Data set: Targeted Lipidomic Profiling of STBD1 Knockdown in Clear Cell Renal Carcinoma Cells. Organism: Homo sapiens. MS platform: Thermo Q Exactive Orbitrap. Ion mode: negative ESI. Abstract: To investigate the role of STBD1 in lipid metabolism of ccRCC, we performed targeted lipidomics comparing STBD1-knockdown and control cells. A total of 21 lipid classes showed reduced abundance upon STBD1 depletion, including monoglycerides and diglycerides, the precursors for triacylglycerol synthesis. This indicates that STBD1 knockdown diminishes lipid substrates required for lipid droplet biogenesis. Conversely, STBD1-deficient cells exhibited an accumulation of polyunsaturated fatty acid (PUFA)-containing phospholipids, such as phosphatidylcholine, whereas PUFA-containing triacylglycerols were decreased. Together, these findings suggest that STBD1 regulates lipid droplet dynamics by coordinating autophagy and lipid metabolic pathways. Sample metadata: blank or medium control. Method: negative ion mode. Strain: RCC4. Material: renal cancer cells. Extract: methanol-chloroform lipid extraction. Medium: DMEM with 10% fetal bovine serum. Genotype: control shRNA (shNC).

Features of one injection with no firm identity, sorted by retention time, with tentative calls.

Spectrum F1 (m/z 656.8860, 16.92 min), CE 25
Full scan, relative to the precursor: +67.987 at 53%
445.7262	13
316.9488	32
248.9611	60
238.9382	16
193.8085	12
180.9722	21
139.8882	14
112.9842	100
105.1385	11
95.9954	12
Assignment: Reads as inorganic or metal-containing ion. Estimated probability 0.80.

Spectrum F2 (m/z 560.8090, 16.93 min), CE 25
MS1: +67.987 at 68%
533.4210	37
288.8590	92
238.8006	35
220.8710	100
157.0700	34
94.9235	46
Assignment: Reads as inorganic or metal-containing ion. Estimated probability 0.80.

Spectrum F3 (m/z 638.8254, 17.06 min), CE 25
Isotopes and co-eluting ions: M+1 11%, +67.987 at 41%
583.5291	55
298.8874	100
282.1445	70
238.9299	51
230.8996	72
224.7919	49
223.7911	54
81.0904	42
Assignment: Reads as inorganic or metal-containing ion. Estimated probability 0.65.

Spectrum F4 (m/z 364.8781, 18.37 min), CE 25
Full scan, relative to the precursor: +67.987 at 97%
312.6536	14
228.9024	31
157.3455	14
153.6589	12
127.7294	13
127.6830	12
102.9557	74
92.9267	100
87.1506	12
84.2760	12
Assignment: Reads as inorganic or metal-containing ion. A better scan would help confirm this. Estimated probability 0.78.

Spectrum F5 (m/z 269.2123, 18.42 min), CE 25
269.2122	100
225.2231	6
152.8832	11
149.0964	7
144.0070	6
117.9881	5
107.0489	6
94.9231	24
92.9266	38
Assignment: Tentative composition C16H29O3-. This spectrum alone may not be enough to confirm it. The spectrum may be mixed.

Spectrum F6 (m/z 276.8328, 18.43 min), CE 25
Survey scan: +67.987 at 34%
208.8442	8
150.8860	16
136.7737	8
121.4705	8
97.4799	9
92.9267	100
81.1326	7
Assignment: Reads as inorganic or metal-containing ion. Estimated probability 0.80.

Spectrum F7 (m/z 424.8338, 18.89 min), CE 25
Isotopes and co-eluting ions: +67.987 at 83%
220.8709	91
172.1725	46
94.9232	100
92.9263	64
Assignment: Reads as inorganic or metal-containing ion. Estimated probability 0.65.

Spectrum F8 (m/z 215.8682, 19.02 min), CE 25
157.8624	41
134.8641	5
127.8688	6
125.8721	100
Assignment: Reads as inorganic or metal-containing ion. Estimated probability 0.80.

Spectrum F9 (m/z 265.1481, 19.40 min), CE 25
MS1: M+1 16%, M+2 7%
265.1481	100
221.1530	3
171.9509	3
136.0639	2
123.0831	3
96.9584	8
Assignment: Tentative composition C12H25O4S-.

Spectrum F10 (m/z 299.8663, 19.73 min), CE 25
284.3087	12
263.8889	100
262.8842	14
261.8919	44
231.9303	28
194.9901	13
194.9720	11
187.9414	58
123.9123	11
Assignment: Reads as inorganic or metal-containing ion. Estimated probability 0.80.

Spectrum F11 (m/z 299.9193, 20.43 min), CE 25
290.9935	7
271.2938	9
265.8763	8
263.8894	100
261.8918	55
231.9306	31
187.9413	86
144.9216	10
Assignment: Reads as inorganic or metal-containing ion. Estimated probability 0.80. The spectrum may be mixed.

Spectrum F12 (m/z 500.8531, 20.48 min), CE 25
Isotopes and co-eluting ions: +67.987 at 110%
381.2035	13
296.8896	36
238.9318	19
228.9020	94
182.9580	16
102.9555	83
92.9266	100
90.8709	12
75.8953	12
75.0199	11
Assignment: Reads as inorganic or metal-containing ion. Estimated probability 0.80.

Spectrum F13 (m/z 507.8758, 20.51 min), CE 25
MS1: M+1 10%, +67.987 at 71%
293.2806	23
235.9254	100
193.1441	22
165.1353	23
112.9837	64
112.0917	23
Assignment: Reads as inorganic or metal-containing ion. A better scan would help confirm this. Estimated probability 0.78.

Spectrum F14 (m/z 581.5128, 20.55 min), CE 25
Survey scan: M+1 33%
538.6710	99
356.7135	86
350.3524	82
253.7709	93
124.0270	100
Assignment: Reads as inorganic or metal-containing ion. Estimated probability 0.65.

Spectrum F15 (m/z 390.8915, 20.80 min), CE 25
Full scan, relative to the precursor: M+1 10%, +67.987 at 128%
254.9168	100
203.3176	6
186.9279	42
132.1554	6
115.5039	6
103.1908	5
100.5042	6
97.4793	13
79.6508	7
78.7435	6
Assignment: Reads as inorganic or metal-containing ion. A better scan would help confirm this. Estimated probability 0.78.

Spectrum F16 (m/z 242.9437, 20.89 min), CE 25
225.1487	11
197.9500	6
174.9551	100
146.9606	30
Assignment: Reads as inorganic or metal-containing ion. A better scan would help confirm this. Estimated probability 0.77. The spectrum may be mixed.

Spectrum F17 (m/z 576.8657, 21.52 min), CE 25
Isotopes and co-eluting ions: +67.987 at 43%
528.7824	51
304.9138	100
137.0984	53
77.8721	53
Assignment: Reads as inorganic or metal-containing ion. Estimated probability 0.65.

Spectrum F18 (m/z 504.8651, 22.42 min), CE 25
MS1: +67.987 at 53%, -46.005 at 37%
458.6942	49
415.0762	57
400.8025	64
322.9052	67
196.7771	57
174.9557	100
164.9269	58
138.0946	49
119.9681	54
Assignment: Reads as inorganic or metal-containing ion. Estimated probability 0.65.

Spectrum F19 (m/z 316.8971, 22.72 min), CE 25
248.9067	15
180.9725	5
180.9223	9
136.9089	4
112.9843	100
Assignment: Reads as inorganic or metal-containing ion. Estimated probability 0.80. The spectrum may be mixed.

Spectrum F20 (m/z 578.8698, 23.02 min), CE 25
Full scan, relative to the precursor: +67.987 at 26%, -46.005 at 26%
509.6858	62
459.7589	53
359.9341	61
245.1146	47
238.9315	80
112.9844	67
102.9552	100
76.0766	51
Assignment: Reads as inorganic or metal-containing ion. Estimated probability 0.65.

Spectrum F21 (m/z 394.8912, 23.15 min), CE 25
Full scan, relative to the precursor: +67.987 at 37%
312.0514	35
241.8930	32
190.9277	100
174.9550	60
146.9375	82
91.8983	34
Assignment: Reads as copper adduct ion (CuC6H3N3O12Na-). Estimated probability 0.60.

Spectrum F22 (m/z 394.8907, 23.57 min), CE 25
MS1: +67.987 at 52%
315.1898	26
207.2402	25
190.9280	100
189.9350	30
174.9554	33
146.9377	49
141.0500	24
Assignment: Reads as copper adduct ion (CuC6H3N3O12Na-). Estimated probability 0.60.

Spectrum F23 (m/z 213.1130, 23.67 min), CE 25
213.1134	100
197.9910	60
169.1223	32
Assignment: Ion formula C11H17O4-; adduct and structure open. A better scan would help confirm this. The spectrum may be mixed.

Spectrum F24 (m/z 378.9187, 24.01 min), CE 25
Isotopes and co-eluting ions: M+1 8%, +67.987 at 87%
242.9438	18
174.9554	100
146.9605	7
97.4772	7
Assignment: Reads as inorganic or metal-containing ion. Estimated probability 0.80.
